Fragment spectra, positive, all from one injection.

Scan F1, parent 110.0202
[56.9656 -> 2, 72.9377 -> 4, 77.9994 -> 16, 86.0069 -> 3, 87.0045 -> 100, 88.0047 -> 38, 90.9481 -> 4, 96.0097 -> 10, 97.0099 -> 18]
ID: Reads as magnesium adduct ion (MgC2H4N3O+). Confidence 0.91. Elutes at 5.6 min.

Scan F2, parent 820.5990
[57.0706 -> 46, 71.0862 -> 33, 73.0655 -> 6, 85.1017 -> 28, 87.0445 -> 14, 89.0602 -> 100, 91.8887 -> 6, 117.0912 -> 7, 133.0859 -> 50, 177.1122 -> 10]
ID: C40H86NO15+; most likely C40H82O15 as [M+NH4]+. No structure assigned. Confidence 0.86. Elutes at 5.6 min.
Fragment ions: 177.1122 C8H17O4+; 133.0859 C6H13O3+; 117.0912 C6H13O2+; 89.0602 C4H9O2+; 87.0445 C4H7O2+; 85.1017 C6H13+; 73.0655 C4H9O+; 71.0862 C5H11+; 57.0706 C4H9+
Candidates for C40H82O15 [M+NH4]+, with the chance of each: CCCCCCCCCCCCOCCOCCOCCOCCOCCOCCOCCOCCOCCOCCOCCOCCOCCOCCO (30%); other (70%)

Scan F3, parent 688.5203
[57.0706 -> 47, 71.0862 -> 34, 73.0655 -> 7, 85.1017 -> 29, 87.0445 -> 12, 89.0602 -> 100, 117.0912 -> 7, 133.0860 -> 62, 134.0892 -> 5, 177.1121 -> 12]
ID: Tentatively CCCCCCCCCCCCOCCOCCOCCOCCOCCOCCOCCOCCOCCOCCOCCO or a related isomer (C34H70O12, [M+NH4]+). Class: Organooxygen compounds. Confidence 0.56. Elutes at 5.6 min.
Fragment ions: 177.1121 C8H17O4+; 133.0860 C6H13O3+; 117.0912 C6H13O2+; 89.0602 C4H9O2+; 87.0445 C4H7O2+; 85.1017 C6H13+; 73.0655 C4H9O+; 71.0862 C5H11+; 57.0706 C4H9+
Candidates for C34H70O12 [M+NH4]+, with the chance of each: CCCCCCCCCCCCOCCOCCOCCOCCOCCOCCOCCOCCOCCOCCOCCO (56%); other (44%)

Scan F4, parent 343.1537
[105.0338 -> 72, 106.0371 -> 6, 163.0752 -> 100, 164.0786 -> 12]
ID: Tentatively Di(propylene glycol) dibenzoate, CC(COCC(C)OC(=O)c1ccccc1)OC(=O)c1ccccc1 (C20H22O5, [M+H]+). Class: Benzene and substituted derivatives. Confidence 0.61. Elutes at 5.6 min.
Fragment ions: 163.0752 C10H11O2+; 105.0338 C7H5O+
Candidates for C20H22O5 [M+H]+, with the chance of each: Di(propylene glycol) dibenzoate, CC(COCC(C)OC(=O)c1ccccc1)OC(=O)c1ccccc1 (61%); 2-(2-benzoyloxypropoxy)propyl benzoate, CC(COC(=O)c1ccccc1)OCC(C)OC(=O)c1ccccc1 (11%); 3-(3-benzoyloxypropoxy)propyl benzoate, O=C(OCCCOCCCOC(=O)c1ccccc1)c1ccccc1 (10%); 2-(1-benzoyloxypropan-2-yloxy)propyl benzoate, CC(COC(=O)c1ccccc1)OC(C)COC(=O)c1ccccc1 (9%); other (9%)

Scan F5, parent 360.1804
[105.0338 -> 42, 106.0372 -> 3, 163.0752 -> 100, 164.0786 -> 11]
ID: Tentatively Di(propylene glycol) dibenzoate, CC(COCC(C)OC(=O)c1ccccc1)OC(=O)c1ccccc1 (C20H22O5, [M+NH4]+). Confidence 0.63. Elutes at 5.6 min.
Fragment ions: 163.0752 C10H11O2+; 105.0338 C7H5O+
Candidates for C20H22O5 [M+NH4]+, with the chance of each: Di(propylene glycol) dibenzoate, CC(COCC(C)OC(=O)c1ccccc1)OC(=O)c1ccccc1 (63%); 2-(2-benzoyloxypropoxy)propyl benzoate, CC(COC(=O)c1ccccc1)OCC(C)OC(=O)c1ccccc1 (14%); 2-(1-benzoyloxypropan-2-yloxy)propyl benzoate, CC(COC(=O)c1ccccc1)OC(C)COC(=O)c1ccccc1 (6%); 3-(3-benzoyloxypropoxy)propyl benzoate, O=C(OCCCOCCCOC(=O)c1ccccc1)c1ccccc1 (4%); other (13%)

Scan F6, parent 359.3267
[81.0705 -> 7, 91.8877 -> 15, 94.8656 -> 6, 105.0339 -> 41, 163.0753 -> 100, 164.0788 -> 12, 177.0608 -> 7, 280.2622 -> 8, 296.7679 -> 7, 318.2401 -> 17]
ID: Tentative composition C20H43N2O3+. This ion alone may not settle the call. Elutes at 5.4 min.

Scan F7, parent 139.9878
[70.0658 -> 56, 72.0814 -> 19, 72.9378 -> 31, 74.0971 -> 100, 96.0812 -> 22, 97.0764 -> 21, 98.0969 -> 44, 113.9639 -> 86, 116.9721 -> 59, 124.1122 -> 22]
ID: Likely inorganic or metal-containing ion. This scan alone may not settle the call. Confidence 0.78. Elutes at 5.6 min.

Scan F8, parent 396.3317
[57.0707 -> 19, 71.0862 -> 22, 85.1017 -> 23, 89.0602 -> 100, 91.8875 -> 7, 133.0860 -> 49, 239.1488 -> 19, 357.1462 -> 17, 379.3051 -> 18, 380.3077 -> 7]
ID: Tentatively 2-[2-[2-[2-(2-decoxyethoxy)ethoxy]ethoxy]ethoxy]ethanol, CCCCCCCCCCOCCOCCOCCOCCOCCO or a related isomer (C20H42O6, [M+NH4]+). Class: Organooxygen compounds. Confidence 0.51. Elutes at 5.4 min.
Fragment ions: 379.3051 C20H43O6+; 239.1488 C10H23O6+; 133.0860 C6H13O3+; 89.0602 C4H9O2+; 85.1017 C6H13+; 71.0862 C5H11+; 57.0707 C4H9+
Candidates for C20H42O6 [M+NH4]+, with the chance of each: 2-[2-[2-[2-(2-decoxyethoxy)ethoxy]ethoxy]ethoxy]ethanol, CCCCCCCCCCOCCOCCOCCOCCOCCO (51%); CCCCC(C)CCCCOCCOCCOCCOCCOCCO (6%); CCCCCCC(C)CCOCCOCCOCCOCCOCCO (5%); CC(C)CCCCCCCOCCOCCOCCOCCOCCO (4%); CCCCCC(C)CCCOCCOCCOCCOCCOCCO (4%); other (30%)

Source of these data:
Source: Homo sapiens
Instrument: Q Exactive
Study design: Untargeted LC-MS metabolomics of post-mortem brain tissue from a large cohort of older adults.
Material: brain tissue
Title: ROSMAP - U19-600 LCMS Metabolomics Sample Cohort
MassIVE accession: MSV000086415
